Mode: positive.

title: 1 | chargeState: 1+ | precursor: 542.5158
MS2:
{57.0708, 302} C4H9+
{59.0613, 1000}
{71.0864, 315} C5H11+
{73.0292, 110} C3H5O2+
{74.0972, 326} C4H12N+
{85.1019, 223} C6H13+
{88.1127, 274} C5H14N+
{91.9313, 105}
{102.1285, 117} C6H16N+
{129.0553, 79} C6H9O3+
Annotation: Best ion formula, uncertain: C33H68NO4+. This spectrum alone may not be enough to confirm it. RT 363 s.

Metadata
Species: Homo sapiens
Acquired on: Q-Exactive
Preparation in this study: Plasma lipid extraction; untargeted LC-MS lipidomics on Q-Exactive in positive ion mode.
Method: positive mode LC-MS, Q-Exactive
Clinical group: normal control
Material: plasma
Data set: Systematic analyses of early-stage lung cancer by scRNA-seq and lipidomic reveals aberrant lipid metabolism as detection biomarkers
